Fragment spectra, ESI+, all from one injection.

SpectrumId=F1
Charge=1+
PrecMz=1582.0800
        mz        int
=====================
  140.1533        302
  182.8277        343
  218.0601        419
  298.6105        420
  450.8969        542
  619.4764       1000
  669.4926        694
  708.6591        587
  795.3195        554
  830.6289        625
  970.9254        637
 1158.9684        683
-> Ion formula C88H156N2NaO16P2+; adduct and structure open. This ion alone may not settle the call. Much of the strong signal is not assigned to this ion. Elutes at 452 s. Collision energy 27.5.

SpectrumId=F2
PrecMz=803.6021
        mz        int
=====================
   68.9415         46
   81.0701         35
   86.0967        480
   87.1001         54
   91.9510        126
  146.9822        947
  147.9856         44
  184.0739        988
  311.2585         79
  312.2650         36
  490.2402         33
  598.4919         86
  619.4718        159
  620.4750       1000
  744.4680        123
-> Ion formula probably C47H84N2O6P+. The spectrum may be mixed. Elutes at 447 s. Collision energy 27.5.

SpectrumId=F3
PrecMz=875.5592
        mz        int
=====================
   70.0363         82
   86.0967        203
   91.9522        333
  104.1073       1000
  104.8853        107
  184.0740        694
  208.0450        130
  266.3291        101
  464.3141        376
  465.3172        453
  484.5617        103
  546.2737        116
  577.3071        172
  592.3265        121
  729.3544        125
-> Low-mass fragments fit 104.1073 C5H14NO+, 86.0967 C5H12N+. Commonly read as 104.1073 (choline), though other structures fit. No formula scored well. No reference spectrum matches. Elutes at 431 s. Collision energy 27.5.

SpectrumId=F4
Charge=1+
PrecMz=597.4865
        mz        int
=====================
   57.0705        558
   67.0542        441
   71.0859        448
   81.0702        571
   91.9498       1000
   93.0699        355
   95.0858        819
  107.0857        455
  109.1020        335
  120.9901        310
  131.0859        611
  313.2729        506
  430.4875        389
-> Ion formula C39H65O4+; adduct and structure open. A better scan would help confirm this. Confidence 0.91. Elutes at 421 s. Collision energy 27.5.
Annotated peaks: 57.0705: C4H9+; 67.0542: C5H7+; 71.0859: C5H11+; 81.0702: C6H9+; 93.0699: C7H9+; 95.0858: C7H11+; 107.0857: C8H11+; 109.1020: C8H13+; 131.0859: C10H11+; 313.2729: C19H37O3+

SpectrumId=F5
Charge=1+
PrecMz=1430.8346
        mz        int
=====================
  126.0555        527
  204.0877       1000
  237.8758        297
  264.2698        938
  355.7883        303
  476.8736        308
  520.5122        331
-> Ion formula probably C68H124N3O28+. Class: Sphingolipids. Confidence 0.80. Elutes at 441 s. Collision energy 27.5.
Candidates, with the chance of each: Forssman d18:1/16:0, CCCCCCCCCCCCCC=CC(O)C(COC1OC(CO)C(OC2OC(CO)C(OC3OC(CO)C(O)C(OC4OC(CO)C(O)C(OC5OC(CO)C(O)C(O)C5NC(C)=O)C4NC(C)=O)C3O)C(O)C2O)C(O)C1O)NC(=O)CCCCCCCCCCCCCCC as [M+H]+: 0.17; CCCCCCCCCCCCCC=CC(O)C(COC1OC(CO)C(OC2OC(CO)C(O)C(OC3OC(CO)C(OC4OC(CO)C(O)C(OC5OC(CO)C(O)C(O)C5NC(C)=O)C4O)C(O)C3NC(C)=O)C2O)C(O)C1O)NC(=O)CCCCCCCCCCCCCCC as [M+H]+: 0.06; i-Forssman d18:1/16:0, CCCCCCCCCCCCCC=CC(O)C(COC1OC(CO)C(OC2OC(CO)C(O)C(OC3OC(CO)C(O)C(OC4OC(CO)C(O)C(OC5OC(CO)C(O)C(O)C5NC(C)=O)C4NC(C)=O)C3O)C2O)C(O)C1O)NC(=O)CCCCCCCCCCCCCCC as [M+H]+: 0.06; GalNAcGalGb3Cer d18:0/18:3, CCCCCC=CCC=CCC=CCCCCC(=O)NC(COC1OC(CO)C(OC2OC(CO)C(OC3OC(CO)C(O)C(OC4OC(CO)C(O)C(OC5OC(CO)C(O)C(O)C5NC(C)=O)C4O)C3O)C(O)C2O)C(O)C1O)C(O)CCCCCCCCCCCCCCC as [M+NH4]+: 0.06; Fuc-GA1 t18:0/18:3, CCC=CCC=CCC=CCCCCCCCC(=O)NC(COC1OC(CO)C(OC2OC(CO)C(OC3OC(CO)C(O)C(OC4OC(CO)C(O)C(O)C4OC4OC(C)C(O)C(O)C4O)C3NC(C)=O)C(O)C2O)C(O)C1O)C(O)C(O)CCCCCCCCCCCCCC as [M+NH4]+: 0.05; not listed: 0.60
Annotated peaks: 126.0555: C6H8NO2+; 204.0877: C8H14NO5+; 264.2698: C18H34N+

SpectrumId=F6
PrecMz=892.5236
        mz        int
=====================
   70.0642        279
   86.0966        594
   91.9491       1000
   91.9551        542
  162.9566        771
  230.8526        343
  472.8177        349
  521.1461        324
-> Ion formula probably C50H80KNO8P+. This ion alone may not settle the call. Much of the strong signal is not assigned to this ion. Elutes at 427 s. Collision energy 27.5.

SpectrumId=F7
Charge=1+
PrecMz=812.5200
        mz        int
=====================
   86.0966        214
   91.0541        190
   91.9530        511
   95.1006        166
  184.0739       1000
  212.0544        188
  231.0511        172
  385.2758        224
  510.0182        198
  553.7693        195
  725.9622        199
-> Ion formula probably C42H80KNO9P+. This ion alone may not settle the call. Elutes at 447 s. Collision energy 27.5.

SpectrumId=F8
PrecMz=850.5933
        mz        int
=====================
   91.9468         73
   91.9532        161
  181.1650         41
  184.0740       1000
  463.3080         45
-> Likely the lipid PC 40:6;O (C48H84NO9P, [M+H]+). Confidence 0.81. Elutes at 439 s. Collision energy 27.5.
Annotated peaks: 184.0740: C5H15NO4P+; 463.3080: C27H43O6+

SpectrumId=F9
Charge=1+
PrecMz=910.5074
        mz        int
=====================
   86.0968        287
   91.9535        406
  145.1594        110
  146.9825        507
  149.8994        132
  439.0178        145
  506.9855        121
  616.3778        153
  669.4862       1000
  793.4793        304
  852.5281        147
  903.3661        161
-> Low-mass fragments fit 145.1594 C9H21O+, 86.0968 C5H12N+. Commonly read as 86.0968 (leucine or isoleucine immonium), though other structures fit. No formula scored well. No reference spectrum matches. Elutes at 447 s. Collision energy 27.5.

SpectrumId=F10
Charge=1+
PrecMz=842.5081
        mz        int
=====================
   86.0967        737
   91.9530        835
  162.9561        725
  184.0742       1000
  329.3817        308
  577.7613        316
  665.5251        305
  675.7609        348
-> Likely the lipid PC 38:7 (C46H78NO8P, [M+K]+). This ion alone may not settle the call. Confidence 0.82. Elutes at 427 s. Collision energy 27.5.
Annotated peaks: 86.0967: C5H12N+; 162.9561: C2H5KO4P+

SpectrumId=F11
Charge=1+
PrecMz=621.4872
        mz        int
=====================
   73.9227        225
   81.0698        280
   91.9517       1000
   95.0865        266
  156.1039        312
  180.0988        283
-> Low-mass fragments fit 95.0865 C7H11+, 81.0698 C6H9+. No formula scored well. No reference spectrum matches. Elutes at 442 s. Collision energy 27.5.

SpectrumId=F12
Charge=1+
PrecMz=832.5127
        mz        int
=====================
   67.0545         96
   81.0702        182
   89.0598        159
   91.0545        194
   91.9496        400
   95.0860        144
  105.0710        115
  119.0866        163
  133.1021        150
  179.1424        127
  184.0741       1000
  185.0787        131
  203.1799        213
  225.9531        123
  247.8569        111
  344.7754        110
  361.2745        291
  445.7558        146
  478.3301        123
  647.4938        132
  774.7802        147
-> Tentatively the lipid PS 40:8 (C46H74NO10P, [M+H]+). Confidence 0.51. Elutes at 411 s. Collision energy 27.5.
Annotated peaks: 67.0545: C5H7+; 81.0702: C6H9+; 91.0545: C7H7+; 95.0860: C7H11+; 105.0710: C8H9+; 119.0866: C9H11+; 133.1021: C10H13+; 179.1424: C12H19O+; 184.0741: C5H15NO4P+; 203.1799: C15H23+; 225.9531: C4H3O9P+•; 361.2745: C23H37O3+

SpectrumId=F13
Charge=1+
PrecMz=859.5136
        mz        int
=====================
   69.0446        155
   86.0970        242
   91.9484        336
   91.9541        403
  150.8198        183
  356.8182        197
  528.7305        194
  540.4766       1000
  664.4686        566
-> Low-mass fragments fit 86.0970 C5H12N+, 69.0446 C3H5N2+. Commonly read as 86.0970 (leucine or isoleucine immonium), though other structures fit. No formula scored well. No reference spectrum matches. Elutes at 437 s. Collision energy 27.5.

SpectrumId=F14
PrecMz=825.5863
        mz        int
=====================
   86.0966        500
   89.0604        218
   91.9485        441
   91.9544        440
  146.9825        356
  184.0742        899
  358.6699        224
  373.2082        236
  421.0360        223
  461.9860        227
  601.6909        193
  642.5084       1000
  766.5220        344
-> Low-mass fragments fit 89.0604 C4H9O2+, 86.0966 C5H12N+. Commonly read as 89.0604 (polyethylene glycol unit), though other structures fit. No formula scored well. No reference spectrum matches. Elutes at 439 s. Collision energy 27.5.

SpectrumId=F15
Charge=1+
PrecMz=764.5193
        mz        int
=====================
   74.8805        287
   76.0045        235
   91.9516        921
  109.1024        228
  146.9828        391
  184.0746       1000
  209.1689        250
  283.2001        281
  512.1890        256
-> Ion formula probably C43H75NO8P+. Elutes at 439 s. Collision energy 27.5.

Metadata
Organism: Mus musculus
Mass spectrometer: Thermo Q Exactive Orbitrap
Study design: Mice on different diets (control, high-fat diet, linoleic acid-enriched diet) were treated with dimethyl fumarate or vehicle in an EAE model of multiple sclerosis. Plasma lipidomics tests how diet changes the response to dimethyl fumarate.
This injection: material: blood plasma; treatment: dimethyl fumarate; medium: control diet; chromatography: Reversed phase; Thermo Acclaim C30 (150 x 2.1mm,3um); diet: ctrl
Title: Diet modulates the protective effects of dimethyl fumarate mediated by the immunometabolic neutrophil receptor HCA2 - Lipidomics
